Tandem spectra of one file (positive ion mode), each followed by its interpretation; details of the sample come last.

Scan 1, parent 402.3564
[283.262,1000] [C18H35O2+] [402.356,842] [C23H48NO4+ (precursor)] [284.264,182]
Best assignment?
[M]+ of C23H48NO4; a weak lead is 2-hexadecanoyloxyethyl-bis(2-hydroxyethyl)-methylazanium, CCCCCCCCCCCCCCCC(=O)OCC[N+](C)(CCO)CCO or something close to it. This scan alone may not settle the call. (p = 0.61). RT = 20.5 min.
Ranked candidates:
  0.61 2-hexadecanoyloxyethyl-bis(2-hydroxyethyl)-methylazanium, CCCCCCCCCCCCCCCC(=O)OCC[N+](C)(CCO)CCO as [M]+
  0.04 2-[2-[2-(methylamino)ethoxy]ethoxy]ethyl hexadecanoate, CCCCCCCCCCCCCCCC(=O)OCCOCCOCCNC as [M+H]+
  0.35 none of these

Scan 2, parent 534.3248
[534.325,1000] [C30H48NO5S+ (precursor)] [126.035,456] [498.302,367] [C30H44NO3S+ loss of 2 H2O] [480.291,363] [516.311,326] [C30H46NO4S+ loss of H2O] [499.304,133] [481.295,127] [517.318,108] [99.021,51] [482.297,43]
Identity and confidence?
Tentative composition C30H48NO5S+. (p = 0.58). RT = 20.5 min.
Ranked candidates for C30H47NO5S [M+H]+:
  0.15 Cc1ncsc1CCOC(=O)CCC(C)C1CCC2C3C(O)CC4CC(O)CCC4(C)C3CC(O)C12C (in silico)
  0.85 none of these

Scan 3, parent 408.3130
[355.262,1000] [C24H35O2+ loss of 2 H2O + NH3] [373.273,402] [C24H37O3+ loss of H2O + NH3] [105.066,382] [337.250,317] [357.276,288] [356.265,214] [374.274,102] [408.310,76] [C24H42NO4+ (precursor)] [327.232,70] [C22H31O2+ loss of C2H11NO2] [107.083,62]
Identity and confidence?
[M+NH4]+ of C24H38O4; a weak lead is 7alpha-hydroxy-3-oxo-5beta-cholan-24-oate, CC(CCC(=O)O)C1CCC2C3C(O)CC4CC(=O)CCC4(C)C3CCC12C or something close to it. Class: Steroids and steroid derivatives. This scan alone may not settle the call. (p = 0.63). RT = 20.6 min.
Ranked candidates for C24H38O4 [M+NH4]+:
  0.30 Apocholic acid, CC(CCC(=O)O)C1CCC2=C3CCC4CC(O)CCC4(C)C3CC(O)C21C
  0.10 7alpha-hydroxy-3-oxo-5beta-cholan-24-oate, CC(CCC(=O)O)C1CCC2C3C(O)CC4CC(=O)CCC4(C)C3CCC12C
  0.60 none of these

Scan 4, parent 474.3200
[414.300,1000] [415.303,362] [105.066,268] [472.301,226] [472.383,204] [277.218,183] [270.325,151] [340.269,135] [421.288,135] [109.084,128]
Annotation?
Tentative composition C26H45NNaO5+. RT = 20.8 min

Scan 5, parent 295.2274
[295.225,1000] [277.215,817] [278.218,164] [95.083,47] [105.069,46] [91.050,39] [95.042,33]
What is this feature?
Ranked ion formulas (unconfirmed): C18H31O3+ (31% of fragment height). Top candidate: [M+H]+ of C18H30O3. Assuming C18H31O3+: assigned ions: 277.215 C18H29O2+, 105.069 C8H9+. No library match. RT = 21.2 min

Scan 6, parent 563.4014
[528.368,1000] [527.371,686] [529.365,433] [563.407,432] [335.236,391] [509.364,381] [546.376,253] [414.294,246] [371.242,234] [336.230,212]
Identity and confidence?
Neutral losses: NH3 to 546.376. No confident formula. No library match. RT = 21.5 min

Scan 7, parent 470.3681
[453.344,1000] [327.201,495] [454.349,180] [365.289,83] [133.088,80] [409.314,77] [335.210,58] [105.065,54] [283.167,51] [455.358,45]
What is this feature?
Neutral losses: NH3 to 453.344. Low-mass fragments fit 105.065 C3H9N2O2+. Ranked ion formulas (unconfirmed): C27H52NO3S+ (76% of fragment height). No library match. RT = 21.7 min

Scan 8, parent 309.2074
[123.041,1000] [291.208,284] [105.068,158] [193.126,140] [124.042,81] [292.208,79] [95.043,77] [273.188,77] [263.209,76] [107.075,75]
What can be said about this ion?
Tentative composition C18H29O4+. The call may need more than this one scan. Much of the strong signal is not assigned to this ion. RT = 22.1 min

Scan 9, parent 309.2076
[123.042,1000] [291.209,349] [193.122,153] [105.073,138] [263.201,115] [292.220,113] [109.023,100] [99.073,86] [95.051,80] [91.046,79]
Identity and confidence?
Neutral losses: CH2O2 to 263.201. No confident formula. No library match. RT = 22.2 min

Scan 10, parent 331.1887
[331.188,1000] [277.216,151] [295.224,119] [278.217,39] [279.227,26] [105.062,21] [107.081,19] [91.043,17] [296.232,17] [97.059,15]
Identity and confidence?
Tentative composition C18H28NaO4+. Another ion of the same compound would help confirm this. RT = 22.4 min

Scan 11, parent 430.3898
[311.293,1000] [C20H39O2+] [430.388,880] [C25H52NO4+ (precursor)] [312.297,203]
Identity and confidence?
[M]+ of C25H52NO4; a weak lead is bis(2-hydroxyethyl)-methyl-(2-octadecanoyloxyethyl)azanium, CCCCCCCCCCCCCCCCCC(=O)OCC[N+](C)(CCO)CCO or something close to it. (p = 0.62). RT = 22.6 min.
Ranked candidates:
  0.62 bis(2-hydroxyethyl)-methyl-(2-octadecanoyloxyethyl)azanium, CCCCCCCCCCCCCCCCCC(=O)OCC[N+](C)(CCO)CCO as [M]+
  0.04 2-(2-prop-2-enoxyethoxy)ethyl octadecanoate, C=CCOCCOCCOC(=O)CCCCCCCCCCCCCCCCC as [M+NH4]+
  0.03 2-[2-[2-(methylamino)ethoxy]ethoxy]ethyl octadecanoate, CCCCCCCCCCCCCCCCCC(=O)OCCOCCOCCNC as [M+H]+
  0.31 none of these

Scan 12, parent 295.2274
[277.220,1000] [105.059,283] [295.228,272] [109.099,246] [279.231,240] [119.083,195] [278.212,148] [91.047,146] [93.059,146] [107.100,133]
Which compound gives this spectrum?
Tentative composition C18H31O3+. RT = 22.9 min

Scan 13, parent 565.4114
[511.379,1000] [C33H51O4+ loss of 3 H2O] [512.380,377] [529.389,351] [C33H53O5+ loss of 2 H2O] [337.250,163] [530.388,140] [493.362,88] [513.385,71] [319.243,48] [105.066,42]
Which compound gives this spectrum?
Likely formula C33H56O7 ([M+H]+, ion C33H57O7+). (p = 0.73). RT = 23.2 min

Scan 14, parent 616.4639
[616.461,1000] [C30H66NO11+ (precursor)] [599.434,978] [C30H63O11+ loss of NH3] [600.438,317] [459.275,136] [273.240,82] [555.407,63] [601.447,52] [460.284,51] [309.186,45] [C21H25O2+]
What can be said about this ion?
Tentative composition C30H66NO11+. The call may need more than this one scan. (p = 0.67). RT = 23.3 min.
Ranked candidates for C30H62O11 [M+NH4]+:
  0.31 CCCCCCCCCCOCCOCCOCCOCCOCCOCCOCCOCCOCCOCCO
  0.69 none of these

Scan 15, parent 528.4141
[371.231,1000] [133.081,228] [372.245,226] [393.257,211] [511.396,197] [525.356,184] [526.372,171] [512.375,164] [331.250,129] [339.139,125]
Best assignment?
Tentative composition C26H58NO9+. This scan alone may not settle the call. RT = 23.3 min

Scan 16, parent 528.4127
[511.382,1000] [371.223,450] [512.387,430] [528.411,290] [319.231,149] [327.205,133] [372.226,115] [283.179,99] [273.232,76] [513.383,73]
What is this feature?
Composition C26H58NO9+; not identified further. This scan alone may not settle the call. RT = 23.4 min

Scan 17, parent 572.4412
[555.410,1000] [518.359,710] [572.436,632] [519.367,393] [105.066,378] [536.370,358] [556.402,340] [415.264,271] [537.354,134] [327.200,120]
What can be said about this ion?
Tentative composition C28H62NO10+. This scan alone may not settle the call. Much of the strong signal is not assigned to this ion. RT = 23.5 min

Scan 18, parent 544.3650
[355.263,1000] [C24H35O2+] [356.265,250] [373.273,212] [C24H37O3+] [544.362,63] [C32H50NO6+ (precursor)] [374.275,51] [357.267,43]
Best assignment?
Likely formula C32H46O6 ([M+NH4]+, ion C32H50NO6+). Class: Steroids and steroid derivatives. (p = 0.76). RT = 23.8 min

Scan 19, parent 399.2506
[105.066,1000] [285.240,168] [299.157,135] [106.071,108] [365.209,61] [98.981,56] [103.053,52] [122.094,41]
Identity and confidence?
Tentative composition C18H40O7P+. This scan alone may not settle the call. RT = 24.2 min

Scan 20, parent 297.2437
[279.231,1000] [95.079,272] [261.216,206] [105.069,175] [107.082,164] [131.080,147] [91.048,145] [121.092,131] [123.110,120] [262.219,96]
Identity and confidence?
Likely formula C18H32O3 ([M+H]+, ion C18H33O3+). Much of the strong signal is not assigned to this ion. RT = 24.7 min

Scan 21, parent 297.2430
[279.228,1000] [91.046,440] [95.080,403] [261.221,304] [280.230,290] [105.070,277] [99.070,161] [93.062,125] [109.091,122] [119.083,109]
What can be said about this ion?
Tentative composition C18H33O3+. Much of the strong signal is not assigned to this ion. RT = 24.7 min

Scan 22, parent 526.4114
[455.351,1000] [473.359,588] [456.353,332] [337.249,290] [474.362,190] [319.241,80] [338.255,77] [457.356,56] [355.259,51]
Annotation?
Likely formula C30H52O6 ([M+NH4]+, ion C30H56NO6+). RT = 25.0 min

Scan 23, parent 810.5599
[810.558,1000] [C41H80NO14+ (precursor)] [794.522,221] [C40H76NO14+ loss of CH4] [793.550,121] [795.555,72] [133.085,62] [C6H13O3+] [423.306,60] [C32H39+] [796.548,59] [C40H78NO14+ loss of CH2] [515.284,57] [367.207,57] [C27H27O+] [291.277,56]
Identity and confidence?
Tentative composition C41H80NO14+. This scan alone may not settle the call. (p = 0.86). RT = 25.1 min

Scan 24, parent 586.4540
[569.423,1000] [C29H61O10+ loss of NH3] [586.449,672] [570.428,337] [415.255,305] [C18H39O10+] [287.253,184] [371.225,111] [C16H35O9+] [571.431,101] [525.391,89] [309.195,83] [327.202,64] [C14H31O8+]
Best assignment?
Likely formula C29H60O10 ([M+NH4]+, ion C29H64NO10+). Class: Organooxygen compounds. (p = 0.81). RT = 25.2 min.
Ranked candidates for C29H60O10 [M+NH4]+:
  0.49 CCCCCCCCCCCOCCOCCOCCOCCOCCOCCOCCOCCOCCO
  0.51 none of these

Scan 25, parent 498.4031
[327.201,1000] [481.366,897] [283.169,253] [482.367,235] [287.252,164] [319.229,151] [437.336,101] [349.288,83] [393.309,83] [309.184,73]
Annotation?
Tentative composition C25H56NO8+. This scan alone may not settle the call. RT = 25.3 min

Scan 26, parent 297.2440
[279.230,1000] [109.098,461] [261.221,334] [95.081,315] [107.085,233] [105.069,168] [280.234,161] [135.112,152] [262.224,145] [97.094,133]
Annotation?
Likely formula C18H32O3 ([M+H]+, ion C18H33O3+). RT = 25.4 min

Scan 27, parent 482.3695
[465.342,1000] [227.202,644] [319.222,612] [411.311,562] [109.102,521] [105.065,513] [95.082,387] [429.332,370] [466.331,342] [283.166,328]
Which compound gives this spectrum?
Neutral losses: NH3 to 465.342. Low-mass fragments fit 109.102 C8H13+, 105.065 C3H9N2O2+. Ranked ion formulas (unconfirmed): C25H48N5O4+ (72% of fragment height). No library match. RT = 25.4 min

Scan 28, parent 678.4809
[678.478,1000] [C35H68NO11+ (precursor)] [661.449,511] [C35H65O11+ loss of NH3] [662.453,202] [663.453,149] [291.232,86] [C19H31O2+] [535.309,84] [C26H47O11+] [664.456,58] [335.255,57] [365.200,42] [383.144,38]
Best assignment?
Likely formula C35H64O11 ([M+NH4]+, ion C35H68NO11+). This scan alone may not settle the call. (p = 0.85). RT = 25.5 min.
Ranked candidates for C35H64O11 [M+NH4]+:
  0.40 CCCCCCCCCc1ccc(OCCOCCOCCOCCOCCOCCOCCOCCOCCOCCO)cc1
  0.04 CC(C)CCCCCCc1ccc(OCCOCCOCCOCCOCCOCCOCCOCCOCCOCCO)cc1
  0.03 CCCCCCCCCc1ccccc1OCCOCCOCCOCCOCCOCCOCCOCCOCCOCCO
  0.03 CC(C)C(C)CC(C)(C)c1ccc(OCCOCCOCCOCCOCCOCCOCCOCCOCCOCCO)cc1
  0.03 CCCCCCC(C)(C)c1ccc(OCCOCCOCCOCCOCCOCCOCCOCCOCCOCCO)cc1
  0.47 none of these

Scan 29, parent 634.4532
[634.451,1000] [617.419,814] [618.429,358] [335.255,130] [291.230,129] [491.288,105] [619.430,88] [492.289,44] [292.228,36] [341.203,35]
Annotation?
Tentative composition C33H64NO10+. This scan alone may not settle the call. RT = 25.5 min

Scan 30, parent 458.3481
[315.180,1000] [C16H27O6+] [441.324,309] [C25H45O6+ loss of NH3] [291.230,119] [316.182,103] [456.246,71] [271.154,63] [C14H23O5+] [105.064,59] [335.259,50] [326.094,46] [95.077,41]
Annotation?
Likely formula C25H44O6 ([M+NH4]+, ion C25H48NO6+). (p = 0.84). RT = 25.7 min.
Ranked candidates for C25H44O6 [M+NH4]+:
  0.25 CCCCCCC(C)(C)c1ccc(OCCOCCOCCOCCOCCO)cc1
  0.11 CCCCCCCCCc1ccc(OCCOCCOCCOCCOCCO)cc1
  0.04 CCCCCC(C)(CC)c1ccc(OCCOCCOCCOCCOCCO)cc1
  0.60 none of these

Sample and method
Organism or sample type: Niallia circulans
Acquired on: micrOTOF-Q II
Preparation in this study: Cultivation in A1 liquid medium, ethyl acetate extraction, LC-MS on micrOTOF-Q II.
Study design: Marine bacterial isolates were grown in A1 liquid medium and extracted with ethyl acetate for molecular networking. The runs cover different isolates plus a medium control.
Sample: material: culture extract; medium: A1 liquid medium; extract: ethyl acetate
Data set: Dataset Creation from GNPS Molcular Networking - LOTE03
